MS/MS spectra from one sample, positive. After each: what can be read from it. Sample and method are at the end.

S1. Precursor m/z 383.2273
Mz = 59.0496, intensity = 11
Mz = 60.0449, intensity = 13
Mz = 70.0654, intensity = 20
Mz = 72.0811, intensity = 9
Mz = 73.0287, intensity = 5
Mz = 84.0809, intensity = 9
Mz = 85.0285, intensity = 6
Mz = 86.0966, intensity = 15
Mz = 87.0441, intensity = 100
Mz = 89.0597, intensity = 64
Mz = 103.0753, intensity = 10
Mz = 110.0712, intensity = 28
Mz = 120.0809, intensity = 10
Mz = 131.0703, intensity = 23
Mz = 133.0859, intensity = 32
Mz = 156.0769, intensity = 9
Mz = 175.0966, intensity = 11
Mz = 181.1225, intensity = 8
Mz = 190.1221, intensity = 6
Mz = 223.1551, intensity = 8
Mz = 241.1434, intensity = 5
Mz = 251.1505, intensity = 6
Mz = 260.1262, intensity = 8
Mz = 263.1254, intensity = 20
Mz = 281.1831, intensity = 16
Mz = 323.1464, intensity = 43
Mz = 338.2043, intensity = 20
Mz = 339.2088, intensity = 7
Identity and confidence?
Fragments with one fitting formula: 156.0769 C6H10N3O2+, 131.0703 C6H11O3+, 120.0809 C8H10N+, 110.0712 C5H8N3+, 103.0753 C5H11O2+, 89.0597 C4H9O2+, 87.0441 C4H7O2+, 86.0966 C5H12N+, 85.0285 C4H5O2+, 84.0809 C5H10N+, 73.0287 C3H5O2+, 72.0811 C4H10N+, 70.0654 C4H8N+, 60.0449 C2H6NO+, 59.0496 C3H7O+. Formula: undetermined. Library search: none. RT 205 s.

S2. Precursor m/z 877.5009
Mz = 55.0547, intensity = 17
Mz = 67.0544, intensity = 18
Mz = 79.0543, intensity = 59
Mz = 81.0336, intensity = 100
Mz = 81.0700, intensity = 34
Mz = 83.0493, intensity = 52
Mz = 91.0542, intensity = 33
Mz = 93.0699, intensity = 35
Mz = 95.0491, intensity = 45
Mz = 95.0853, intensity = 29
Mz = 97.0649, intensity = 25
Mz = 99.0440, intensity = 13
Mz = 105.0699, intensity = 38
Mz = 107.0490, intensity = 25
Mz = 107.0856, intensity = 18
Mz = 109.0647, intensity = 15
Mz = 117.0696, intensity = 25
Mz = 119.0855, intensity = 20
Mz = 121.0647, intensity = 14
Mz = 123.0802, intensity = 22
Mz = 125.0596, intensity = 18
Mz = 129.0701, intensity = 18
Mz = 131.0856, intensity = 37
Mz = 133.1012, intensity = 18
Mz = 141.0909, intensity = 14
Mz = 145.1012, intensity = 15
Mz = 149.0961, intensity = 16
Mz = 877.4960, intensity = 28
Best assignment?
C40H77O20+; most likely C20H38O10 as [2M+H]+. No structure assigned. This ion alone may not settle the call. RT 206 s.
Peak assignments: 55.0547 = C4H7+; 67.0544 = C5H7+; 79.0543 = C6H7+; 81.0336 = C5H5O+; 81.0700 = C6H9+; 83.0493 = C5H7O+; 91.0542 = C7H7+; 93.0699 = C7H9+; 95.0491 = C6H7O+; 95.0853 = C7H11+; 97.0649 = C6H9O+; 99.0440 = C5H7O2+; 105.0699 = C8H9+; 107.0490 = C7H7O+; 107.0856 = C8H11+; 109.0647 = C7H9O+; 117.0696 = C9H9+; 119.0855 = C9H11+; 121.0647 = C8H9O+; 123.0802 = C8H11O+; 125.0596 = C7H9O2+; 129.0701 = C10H9+; 131.0856 = C10H11+; 141.0909 = C8H13O2+; 145.1012 = C11H13+; 149.0961 = C10H13O+; 877.4960 = precursor

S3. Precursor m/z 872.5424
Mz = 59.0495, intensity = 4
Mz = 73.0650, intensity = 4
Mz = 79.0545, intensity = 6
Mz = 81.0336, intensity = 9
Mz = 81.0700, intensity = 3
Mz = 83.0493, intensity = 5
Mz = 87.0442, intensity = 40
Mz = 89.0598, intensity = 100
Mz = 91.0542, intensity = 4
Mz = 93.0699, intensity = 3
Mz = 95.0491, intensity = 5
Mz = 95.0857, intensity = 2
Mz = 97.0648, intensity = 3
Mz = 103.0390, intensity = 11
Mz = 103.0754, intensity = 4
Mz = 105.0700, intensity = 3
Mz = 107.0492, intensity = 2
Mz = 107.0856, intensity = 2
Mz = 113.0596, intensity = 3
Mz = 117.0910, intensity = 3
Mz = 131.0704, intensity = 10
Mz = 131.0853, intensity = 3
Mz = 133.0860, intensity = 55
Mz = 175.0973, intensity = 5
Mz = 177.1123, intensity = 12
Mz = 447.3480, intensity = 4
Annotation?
[M+NH4]+ of C38H78O20, probably OCCOCCOCCOCCOCCOCCOCCOCCOCCOCCOCCOCCOCCOCCOCCOCCOCCOCCOCCO. Likely class: Organooxygen compounds. RT 206 s.
Candidates for C38H78O20 [M+NH4]+, with the chance of each: 70% OCCOCCOCCOCCOCCOCCOCCOCCOCCOCCOCCOCCOCCOCCOCCOCCOCCOCCOCCO; 30% none of these
Peak assignments: 79.0545 = C6H7+; 81.0336 = C5H5O+; 83.0493 = C5H7O+; 87.0442 = C4H7O2+; 89.0598 = C4H9O2+; 91.0542 = C7H7+; 95.0491 = C6H7O+; 103.0390 = C4H7O3+; 103.0754 = C5H11O2+; 131.0704 = C6H11O3+; 175.0973 = C8H15O4+; 177.1123 = C8H17O4+; 447.3480 = C28H47O4+

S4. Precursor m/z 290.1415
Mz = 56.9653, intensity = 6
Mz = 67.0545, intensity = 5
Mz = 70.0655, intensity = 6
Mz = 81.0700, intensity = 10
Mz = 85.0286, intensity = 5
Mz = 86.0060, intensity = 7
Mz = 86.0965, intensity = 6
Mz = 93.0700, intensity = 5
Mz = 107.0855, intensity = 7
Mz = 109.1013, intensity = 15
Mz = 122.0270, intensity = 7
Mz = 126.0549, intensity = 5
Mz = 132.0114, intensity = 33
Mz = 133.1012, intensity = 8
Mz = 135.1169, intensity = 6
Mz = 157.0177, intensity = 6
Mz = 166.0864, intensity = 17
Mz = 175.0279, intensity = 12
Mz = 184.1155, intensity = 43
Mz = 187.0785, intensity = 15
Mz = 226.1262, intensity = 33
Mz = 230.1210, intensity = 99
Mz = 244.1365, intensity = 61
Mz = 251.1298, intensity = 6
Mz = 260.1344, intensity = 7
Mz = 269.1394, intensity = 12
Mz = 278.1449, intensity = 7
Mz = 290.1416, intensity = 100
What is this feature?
Ion formula probably C13H24NO4S+. RT 207 s.
Peak assignments: 67.0545 = C5H7+; 70.0655 = C4H8N+; 81.0700 = C6H9+; 85.0286 = C4H5O2+; 86.0060 = C3H4NS+; 86.0965 = C5H12N+; 93.0700 = C7H9+; 107.0855 = C8H11+; 109.1013 = C8H13+; 122.0270 = C3H8NO2S+; 126.0549 = C6H8NO2+; 132.0114 = C4H6NO2S+; 135.1169 = C10H15+; 166.0864 = C9H12NO2+; 184.1155 = C10H18NS+; 187.0785 = C9H15O2S+; 226.1262 = C12H20NOS+ loss of CH2O2 + H2O; 230.1210 = C11H20NO2S+ loss of C2H4O2; 244.1365 = C12H22NO2S+ loss of CH2O2; 290.1416 = precursor

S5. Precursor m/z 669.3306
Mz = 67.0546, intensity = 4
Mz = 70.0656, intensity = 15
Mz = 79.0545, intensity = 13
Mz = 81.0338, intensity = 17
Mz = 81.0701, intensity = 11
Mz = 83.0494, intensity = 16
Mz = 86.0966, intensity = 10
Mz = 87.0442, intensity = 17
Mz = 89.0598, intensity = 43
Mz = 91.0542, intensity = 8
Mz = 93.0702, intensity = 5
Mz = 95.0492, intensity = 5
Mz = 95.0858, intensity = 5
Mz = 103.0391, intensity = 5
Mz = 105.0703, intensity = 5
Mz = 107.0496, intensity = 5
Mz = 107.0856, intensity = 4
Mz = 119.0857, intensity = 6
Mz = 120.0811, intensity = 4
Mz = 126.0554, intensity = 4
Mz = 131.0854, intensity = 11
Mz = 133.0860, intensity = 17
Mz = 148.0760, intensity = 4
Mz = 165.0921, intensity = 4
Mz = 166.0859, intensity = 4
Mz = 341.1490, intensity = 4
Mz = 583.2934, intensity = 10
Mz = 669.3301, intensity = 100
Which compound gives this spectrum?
Fragments with one fitting formula: 131.0854 C10H11+, 126.0554 C6H8NO2+, 120.0811 C8H10N+, 119.0857 C9H11+, 107.0856 C8H11+, 107.0496 C7H7O+, 105.0703 C8H9+, 103.0391 C4H7O3+, 95.0858 C7H11+, 95.0492 C6H7O+, 93.0702 C7H9+, 91.0542 C7H7+, 89.0598 C4H9O2+, 87.0442 C4H7O2+, 86.0966 C5H12N+, 83.0494 C5H7O+, 81.0701 C6H9+, 81.0338 C5H5O+, 79.0545 C6H7+, 70.0656 C4H8N+, 67.0546 C5H7+. Formula: undetermined. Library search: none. RT 207 s.

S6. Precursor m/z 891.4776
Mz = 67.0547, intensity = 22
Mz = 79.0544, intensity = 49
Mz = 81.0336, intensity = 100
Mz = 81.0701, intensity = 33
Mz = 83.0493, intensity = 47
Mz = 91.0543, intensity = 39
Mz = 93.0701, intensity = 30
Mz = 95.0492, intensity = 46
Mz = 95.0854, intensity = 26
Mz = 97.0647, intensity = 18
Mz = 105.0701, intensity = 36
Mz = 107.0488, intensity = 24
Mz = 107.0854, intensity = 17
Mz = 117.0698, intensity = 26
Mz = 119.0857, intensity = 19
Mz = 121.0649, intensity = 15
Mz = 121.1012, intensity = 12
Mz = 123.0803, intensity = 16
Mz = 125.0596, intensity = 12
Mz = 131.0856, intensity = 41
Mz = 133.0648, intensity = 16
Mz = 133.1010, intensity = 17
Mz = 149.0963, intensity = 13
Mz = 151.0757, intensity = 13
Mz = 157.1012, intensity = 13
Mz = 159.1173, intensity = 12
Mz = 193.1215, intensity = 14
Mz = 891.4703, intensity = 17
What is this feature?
Fragments with one fitting formula: 159.1173 C12H15+, 157.1012 C12H13+, 151.0757 C9H11O2+, 149.0963 C10H13O+, 131.0856 C10H11+, 125.0596 C7H9O2+, 123.0803 C8H11O+, 121.1012 C9H13+, 121.0649 C8H9O+, 119.0857 C9H11+, 117.0698 C9H9+, 107.0854 C8H11+, 105.0701 C8H9+, 97.0647 C6H9O+, 95.0854 C7H11+, 95.0492 C6H7O+, 93.0701 C7H9+, 91.0543 C7H7+, 83.0493 C5H7O+, 81.0701 C6H9+, 81.0336 C5H5O+, 79.0544 C6H7+, 67.0547 C5H7+. Formula: undetermined. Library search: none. RT 207 s.

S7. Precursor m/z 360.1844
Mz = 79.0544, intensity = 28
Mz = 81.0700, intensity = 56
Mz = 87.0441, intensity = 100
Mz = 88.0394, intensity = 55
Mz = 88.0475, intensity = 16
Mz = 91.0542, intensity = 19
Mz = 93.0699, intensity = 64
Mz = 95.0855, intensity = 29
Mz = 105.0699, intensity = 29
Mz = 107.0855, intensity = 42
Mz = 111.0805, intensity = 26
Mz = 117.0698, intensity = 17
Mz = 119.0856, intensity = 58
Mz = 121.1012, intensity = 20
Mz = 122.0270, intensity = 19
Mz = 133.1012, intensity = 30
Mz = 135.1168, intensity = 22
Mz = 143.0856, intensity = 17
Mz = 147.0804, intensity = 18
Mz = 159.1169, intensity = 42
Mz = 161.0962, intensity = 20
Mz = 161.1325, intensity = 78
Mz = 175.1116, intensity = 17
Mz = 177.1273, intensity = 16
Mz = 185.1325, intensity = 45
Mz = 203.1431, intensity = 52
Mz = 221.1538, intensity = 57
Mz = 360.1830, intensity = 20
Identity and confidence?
C17H30NO5S+; most likely C17H29NO5S as [M+H]+. No structure assigned. RT 207 s.
Peak assignments: 79.0544 = C6H7+; 81.0700 = C6H9+; 87.0441 = C4H7O2+; 88.0394 = C3H6NO2+; 91.0542 = C7H7+; 93.0699 = C7H9+; 95.0855 = C7H11+; 105.0699 = C8H9+; 107.0855 = C8H11+; 111.0805 = C7H11O+; 117.0698 = C9H9+; 119.0856 = C9H11+; 121.1012 = C9H13+; 122.0270 = C3H8NO2S+; 135.1168 = C10H15+; 143.0856 = C11H11+; 147.0804 = C10H11O+; 159.1169 = C12H15+; 161.0962 = C11H13O+; 161.1325 = C12H17+; 175.1116 = C12H15O+; 177.1273 = C12H17O+; 185.1325 = C14H17+; 203.1431 = C14H19O+; 221.1538 = C14H21O2+; 360.1830 = precursor

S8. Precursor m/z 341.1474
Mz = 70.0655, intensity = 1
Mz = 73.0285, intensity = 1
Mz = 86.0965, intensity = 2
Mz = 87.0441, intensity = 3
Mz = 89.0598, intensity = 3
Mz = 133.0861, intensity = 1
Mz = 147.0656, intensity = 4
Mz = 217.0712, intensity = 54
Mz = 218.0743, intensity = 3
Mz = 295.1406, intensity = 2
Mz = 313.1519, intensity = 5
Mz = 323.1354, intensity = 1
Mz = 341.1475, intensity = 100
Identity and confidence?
Ion formula probably C17H22N2NaO4+. This scan alone may not settle the call. RT 208 s.
Peak assignments: 87.0441 = C4H7O2+; 147.0656 = C6H11O4+; 217.0712 = C10H12NNaO3+•; 313.1519 = C16H22N2NaO3+ loss of CO; 341.1475 = precursor

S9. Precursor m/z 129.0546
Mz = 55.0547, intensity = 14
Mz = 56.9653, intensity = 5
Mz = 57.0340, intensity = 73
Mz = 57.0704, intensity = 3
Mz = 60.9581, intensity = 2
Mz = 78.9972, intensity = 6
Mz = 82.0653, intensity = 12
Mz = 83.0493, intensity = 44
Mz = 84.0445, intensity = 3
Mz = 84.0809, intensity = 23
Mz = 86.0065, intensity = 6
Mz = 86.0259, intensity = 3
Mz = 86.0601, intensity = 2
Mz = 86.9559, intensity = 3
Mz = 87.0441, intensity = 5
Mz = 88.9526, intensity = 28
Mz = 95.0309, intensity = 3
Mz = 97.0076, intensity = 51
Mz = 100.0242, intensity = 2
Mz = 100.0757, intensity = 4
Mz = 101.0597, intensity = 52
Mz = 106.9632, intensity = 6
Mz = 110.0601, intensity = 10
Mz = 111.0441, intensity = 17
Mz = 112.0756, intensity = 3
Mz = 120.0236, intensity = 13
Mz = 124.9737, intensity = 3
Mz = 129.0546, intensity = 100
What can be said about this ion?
Neutral losses: H2O to 111.0441, CO to 101.0597, CH2O2 to 83.0493, C2H2O3 to 55.0547. Fragments with one fitting formula: 111.0441 C6H7O2+, 101.0597 C5H9O2+, 87.0441 C4H7O2+, 83.0493 C5H7O+, 57.0340 C3H5O+, 55.0547 C4H7+. Formula: undetermined. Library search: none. RT 209 s.

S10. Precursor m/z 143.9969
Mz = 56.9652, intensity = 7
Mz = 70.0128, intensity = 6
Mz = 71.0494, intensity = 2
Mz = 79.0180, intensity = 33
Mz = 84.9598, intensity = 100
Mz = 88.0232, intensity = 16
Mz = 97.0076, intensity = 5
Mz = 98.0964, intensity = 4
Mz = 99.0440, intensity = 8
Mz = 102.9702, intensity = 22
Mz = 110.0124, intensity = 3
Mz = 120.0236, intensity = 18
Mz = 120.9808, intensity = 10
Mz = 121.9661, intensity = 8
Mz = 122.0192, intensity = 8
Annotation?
Reads as inorganic or metal-containing ion. This scan alone may not settle the call. RT 209 s.

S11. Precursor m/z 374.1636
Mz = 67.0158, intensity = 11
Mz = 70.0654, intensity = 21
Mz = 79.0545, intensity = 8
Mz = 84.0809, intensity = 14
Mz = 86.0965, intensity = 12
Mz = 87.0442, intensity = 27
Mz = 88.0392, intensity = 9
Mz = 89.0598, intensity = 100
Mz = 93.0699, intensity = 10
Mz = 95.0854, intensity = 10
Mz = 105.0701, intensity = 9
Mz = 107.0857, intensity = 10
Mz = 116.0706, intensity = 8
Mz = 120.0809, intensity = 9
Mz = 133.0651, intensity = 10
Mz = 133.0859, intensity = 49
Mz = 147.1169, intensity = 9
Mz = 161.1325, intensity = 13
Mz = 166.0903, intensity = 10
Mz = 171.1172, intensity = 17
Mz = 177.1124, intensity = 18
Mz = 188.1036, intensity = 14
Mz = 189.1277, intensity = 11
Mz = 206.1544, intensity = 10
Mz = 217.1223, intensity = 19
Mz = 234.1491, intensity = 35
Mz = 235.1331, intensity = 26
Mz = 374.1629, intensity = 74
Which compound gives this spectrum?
Ranked ion formulas (unconfirmed): C17H28NO6S+ 0.72. If right, neutral C17H27NO6S, [M+H]+. Under C17H28NO6S+: fragment formulas: 235.1331 C14H19O3+, 234.1491 C14H20NO2+, 217.1223 C14H17O2+, 206.1544 C13H20NO+, 189.1277 C13H17O+, 177.1124 C8H17O4+, 171.1172 C13H15+, 166.0903 C6H16NO2S+, 161.1325 C12H17+, 147.1169 C11H15+, 133.0651 C9H9O+, 120.0809 C8H10N+, 116.0706 C5H10NO2+, 107.0857 C8H11+, 105.0701 C8H9+, 95.0854 C7H11+, 93.0699 C7H9+, 89.0598 C4H9O2+, 88.0392 C3H6NO2+, 87.0442 C4H7O2+, 86.0965 C5H12N+, 84.0809 C5H10N+, 79.0545 C6H7+, 70.0654 C4H8N+. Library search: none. RT 210 s.

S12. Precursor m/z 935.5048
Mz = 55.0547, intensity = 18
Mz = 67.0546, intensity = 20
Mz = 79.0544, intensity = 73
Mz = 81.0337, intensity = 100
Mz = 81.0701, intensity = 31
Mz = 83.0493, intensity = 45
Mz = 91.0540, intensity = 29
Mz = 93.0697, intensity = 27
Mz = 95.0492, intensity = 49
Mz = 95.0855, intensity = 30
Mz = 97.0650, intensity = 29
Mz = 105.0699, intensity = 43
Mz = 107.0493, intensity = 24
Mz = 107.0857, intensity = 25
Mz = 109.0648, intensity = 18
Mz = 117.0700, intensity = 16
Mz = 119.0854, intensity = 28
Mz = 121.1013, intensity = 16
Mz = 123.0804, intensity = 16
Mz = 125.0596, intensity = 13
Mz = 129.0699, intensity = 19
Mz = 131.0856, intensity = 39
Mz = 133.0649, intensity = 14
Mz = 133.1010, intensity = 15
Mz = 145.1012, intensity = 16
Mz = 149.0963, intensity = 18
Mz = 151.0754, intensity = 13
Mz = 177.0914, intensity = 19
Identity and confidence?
Fragments with one fitting formula: 149.0963 C10H13O+, 145.1012 C11H13+, 131.0856 C10H11+, 129.0699 C10H9+, 125.0596 C7H9O2+, 123.0804 C8H11O+, 121.1013 C9H13+, 119.0854 C9H11+, 117.0700 C9H9+, 109.0648 C7H9O+, 107.0857 C8H11+, 107.0493 C7H7O+, 105.0699 C8H9+, 97.0650 C6H9O+, 95.0855 C7H11+, 95.0492 C6H7O+, 93.0697 C7H9+, 91.0540 C7H7+, 83.0493 C5H7O+, 81.0701 C6H9+, 81.0337 C5H5O+, 79.0544 C6H7+, 67.0546 C5H7+, 55.0547 C4H7+. Formula: undetermined. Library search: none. RT 211 s.

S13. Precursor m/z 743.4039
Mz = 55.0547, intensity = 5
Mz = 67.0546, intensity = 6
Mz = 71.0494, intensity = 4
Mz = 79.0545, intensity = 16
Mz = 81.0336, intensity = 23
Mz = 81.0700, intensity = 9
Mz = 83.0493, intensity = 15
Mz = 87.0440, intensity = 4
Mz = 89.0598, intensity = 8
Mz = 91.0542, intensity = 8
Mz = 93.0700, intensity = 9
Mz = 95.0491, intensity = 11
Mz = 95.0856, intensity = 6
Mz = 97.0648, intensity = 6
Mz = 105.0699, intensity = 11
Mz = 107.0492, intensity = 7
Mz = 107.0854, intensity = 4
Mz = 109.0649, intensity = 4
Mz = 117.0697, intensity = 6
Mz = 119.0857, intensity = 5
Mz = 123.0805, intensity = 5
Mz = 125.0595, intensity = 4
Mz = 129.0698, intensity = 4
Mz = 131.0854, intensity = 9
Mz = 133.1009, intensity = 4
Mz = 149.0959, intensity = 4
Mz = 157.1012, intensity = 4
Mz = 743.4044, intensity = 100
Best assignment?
Fragments with one fitting formula: 157.1012 C12H13+, 149.0959 C10H13O+, 131.0854 C10H11+, 129.0698 C10H9+, 125.0595 C7H9O2+, 123.0805 C8H11O+, 119.0857 C9H11+, 117.0697 C9H9+, 109.0649 C7H9O+, 107.0854 C8H11+, 107.0492 C7H7O+, 105.0699 C8H9+, 97.0648 C6H9O+, 95.0856 C7H11+, 95.0491 C6H7O+, 93.0700 C7H9+, 91.0542 C7H7+, 89.0598 C4H9O2+, 87.0440 C4H7O2+, 83.0493 C5H7O+, 81.0700 C6H9+, 81.0336 C5H5O+, 79.0545 C6H7+, 71.0494 C4H7O+, 67.0546 C5H7+, 55.0547 C4H7+. Formula: undetermined. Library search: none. RT 212 s.

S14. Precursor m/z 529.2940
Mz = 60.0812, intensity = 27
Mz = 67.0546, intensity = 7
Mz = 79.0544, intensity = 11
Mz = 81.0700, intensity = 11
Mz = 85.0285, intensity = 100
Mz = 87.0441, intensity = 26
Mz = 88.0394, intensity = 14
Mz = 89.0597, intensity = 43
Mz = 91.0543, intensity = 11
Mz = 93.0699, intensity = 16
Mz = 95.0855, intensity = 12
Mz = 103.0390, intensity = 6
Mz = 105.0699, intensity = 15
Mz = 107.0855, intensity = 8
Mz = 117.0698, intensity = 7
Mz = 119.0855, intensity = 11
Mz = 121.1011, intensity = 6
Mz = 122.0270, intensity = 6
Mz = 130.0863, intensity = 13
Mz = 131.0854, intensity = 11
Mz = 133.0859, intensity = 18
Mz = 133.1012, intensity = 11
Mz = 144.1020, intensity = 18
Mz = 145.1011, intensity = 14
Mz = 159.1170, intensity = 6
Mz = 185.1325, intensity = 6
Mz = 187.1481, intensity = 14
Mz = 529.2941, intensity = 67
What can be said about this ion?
Ion formula probably C26H45N2O7S+. This ion alone may not settle the call. RT 215 s.
Peak assignments: 60.0812 = C3H10N+; 67.0546 = C5H7+; 79.0544 = C6H7+; 81.0700 = C6H9+; 85.0285 = C4H5O2+; 87.0441 = C4H7O2+; 88.0394 = C3H6NO2+; 91.0543 = C7H7+; 93.0699 = C7H9+; 95.0855 = C7H11+; 103.0390 = C4H7O3+; 105.0699 = C8H9+; 107.0855 = C8H11+; 117.0698 = C9H9+; 119.0855 = C9H11+; 121.1011 = C9H13+; 122.0270 = C3H8NO2S+; 130.0863 = C6H12NO2+; 131.0854 = C10H11+; 144.1020 = C7H14NO2+; 145.1011 = C11H13+; 159.1170 = C12H15+; 185.1325 = C14H17+; 187.1481 = C14H19+; 529.2941 = precursor

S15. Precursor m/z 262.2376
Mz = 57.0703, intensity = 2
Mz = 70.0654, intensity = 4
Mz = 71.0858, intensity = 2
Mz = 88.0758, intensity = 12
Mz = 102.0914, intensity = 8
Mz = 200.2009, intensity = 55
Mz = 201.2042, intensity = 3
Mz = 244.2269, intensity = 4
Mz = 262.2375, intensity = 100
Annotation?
[M+H]+ of C14H31NO3, probably 2-[2-(2-hydroxyethoxy)ethyl-octylamino]ethanol, CCCCCCCCN(CCO)CCOCCO. Likely class: Organonitrogen compounds. RT 220 s.
Candidates for C14H31NO3 [M+H]+, with the chance of each: 70% 2-[2-(2-hydroxyethoxy)ethyl-octylamino]ethanol, CCCCCCCCN(CCO)CCOCCO; 30% none of these
Peak assignments: 70.0654 = C4H8N+; 88.0758 = C4H10NO+; 102.0914 = C5H12NO+; 200.2009 = C12H26NO+ loss of C2H6O2; 244.2269 = C14H30NO2+ loss of H2O; 262.2375 = precursor

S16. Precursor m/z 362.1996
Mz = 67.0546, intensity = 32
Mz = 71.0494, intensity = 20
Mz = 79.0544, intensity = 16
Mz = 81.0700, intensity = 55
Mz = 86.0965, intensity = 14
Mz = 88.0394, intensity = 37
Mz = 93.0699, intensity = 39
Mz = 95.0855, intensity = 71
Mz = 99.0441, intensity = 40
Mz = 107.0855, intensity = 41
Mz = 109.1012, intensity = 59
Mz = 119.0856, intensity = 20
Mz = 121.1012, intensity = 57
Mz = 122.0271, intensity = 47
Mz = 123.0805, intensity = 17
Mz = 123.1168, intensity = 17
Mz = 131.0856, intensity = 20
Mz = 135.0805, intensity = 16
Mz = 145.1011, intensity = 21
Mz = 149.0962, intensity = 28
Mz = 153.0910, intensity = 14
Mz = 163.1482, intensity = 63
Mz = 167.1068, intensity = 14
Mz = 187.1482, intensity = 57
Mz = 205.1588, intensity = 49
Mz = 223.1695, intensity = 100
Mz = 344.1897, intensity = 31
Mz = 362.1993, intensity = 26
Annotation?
C17H32NO5S+; most likely C17H31NO5S as [M+H]+. No structure assigned. RT 221 s.
Peak assignments: 67.0546 = C5H7+; 71.0494 = C4H7O+; 79.0544 = C6H7+; 81.0700 = C6H9+; 86.0965 = C5H12N+; 88.0394 = C3H6NO2+; 93.0699 = C7H9+; 95.0855 = C7H11+; 99.0441 = C5H7O2+; 107.0855 = C8H11+; 109.1012 = C8H13+; 119.0856 = C9H11+; 121.1012 = C9H13+; 122.0271 = C3H8NO2S+; 123.0805 = C8H11O+; 123.1168 = C9H15+; 131.0856 = C10H11+; 135.0805 = C9H11O+; 145.1011 = C11H13+; 149.0962 = C10H13O+; 153.0910 = C9H13O2+; 163.1482 = C12H19+; 167.1068 = C10H15O2+; 187.1482 = C14H19+; 205.1588 = C14H21O+; 223.1695 = C14H23O2+; 344.1897 = C17H30NO4S+ loss of H2O; 362.1993 = precursor

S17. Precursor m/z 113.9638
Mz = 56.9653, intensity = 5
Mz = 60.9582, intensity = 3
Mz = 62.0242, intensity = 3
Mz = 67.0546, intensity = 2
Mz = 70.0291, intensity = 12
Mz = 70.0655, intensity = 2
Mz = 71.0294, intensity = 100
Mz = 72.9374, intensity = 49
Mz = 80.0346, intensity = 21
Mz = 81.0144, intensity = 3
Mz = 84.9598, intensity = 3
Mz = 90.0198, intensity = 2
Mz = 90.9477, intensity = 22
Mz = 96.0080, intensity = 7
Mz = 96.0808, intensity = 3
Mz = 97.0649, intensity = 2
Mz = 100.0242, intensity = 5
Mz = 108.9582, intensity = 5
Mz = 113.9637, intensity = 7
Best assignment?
Formula: undetermined. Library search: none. RT 221 s.

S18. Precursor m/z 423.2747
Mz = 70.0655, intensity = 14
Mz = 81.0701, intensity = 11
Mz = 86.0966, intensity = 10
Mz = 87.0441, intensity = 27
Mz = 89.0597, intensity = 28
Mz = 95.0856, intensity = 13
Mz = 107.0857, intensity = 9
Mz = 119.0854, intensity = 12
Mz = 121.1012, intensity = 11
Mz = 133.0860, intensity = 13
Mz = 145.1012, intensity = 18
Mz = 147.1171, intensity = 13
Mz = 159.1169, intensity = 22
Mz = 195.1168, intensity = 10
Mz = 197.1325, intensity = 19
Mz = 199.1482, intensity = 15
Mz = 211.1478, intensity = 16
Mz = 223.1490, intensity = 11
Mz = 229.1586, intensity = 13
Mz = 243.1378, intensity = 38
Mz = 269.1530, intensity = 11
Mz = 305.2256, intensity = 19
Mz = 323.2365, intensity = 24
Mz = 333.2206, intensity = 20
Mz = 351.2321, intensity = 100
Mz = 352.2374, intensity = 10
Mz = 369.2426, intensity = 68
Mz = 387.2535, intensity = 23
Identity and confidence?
Neutral losses: 2 H2O to 387.2535, 3 H2O to 369.2426. Fragments with one fitting formula: 159.1169 C12H15+, 147.1171 C11H15+, 145.1012 C11H13+, 121.1012 C9H13+, 119.0854 C9H11+, 107.0857 C8H11+, 95.0856 C7H11+, 89.0597 C4H9O2+, 87.0441 C4H7O2+, 86.0966 C5H12N+, 81.0701 C6H9+, 70.0655 C4H8N+. Formula: undetermined. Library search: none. RT 222 s.

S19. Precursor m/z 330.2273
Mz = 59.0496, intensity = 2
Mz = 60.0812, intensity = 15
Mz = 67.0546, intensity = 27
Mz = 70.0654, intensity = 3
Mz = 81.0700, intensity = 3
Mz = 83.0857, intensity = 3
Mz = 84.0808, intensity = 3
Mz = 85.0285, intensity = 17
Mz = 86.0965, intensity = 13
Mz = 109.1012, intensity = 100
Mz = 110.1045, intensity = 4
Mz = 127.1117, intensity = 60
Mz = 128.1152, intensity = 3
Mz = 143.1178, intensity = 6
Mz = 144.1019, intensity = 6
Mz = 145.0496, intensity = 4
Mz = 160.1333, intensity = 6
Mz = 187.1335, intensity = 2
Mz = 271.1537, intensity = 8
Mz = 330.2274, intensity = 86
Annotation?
C17H32NO5+; most likely C17H31NO5 as [M+H]+. No structure assigned. RT 223 s.
Peak assignments: 60.0812 = C3H10N+; 67.0546 = C5H7+; 85.0285 = C4H5O2+; 86.0965 = C5H12N+; 109.1012 = C8H13+; 127.1117 = C8H15O+; 144.1019 = C7H14NO2+; 160.1333 = C8H18NO2+; 271.1537 = C14H23O5+ loss of C3H9N; 330.2274 = precursor

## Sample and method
Species: Homo sapiens
Mass spectrometer: Q Exactive
Study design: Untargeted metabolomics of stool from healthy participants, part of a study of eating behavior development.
Run details: extract: ethanol-water (9:1); method: C18 RP-UHPLC, Q Exactive, positive mode; clinical group: healthy; material: stool
Project: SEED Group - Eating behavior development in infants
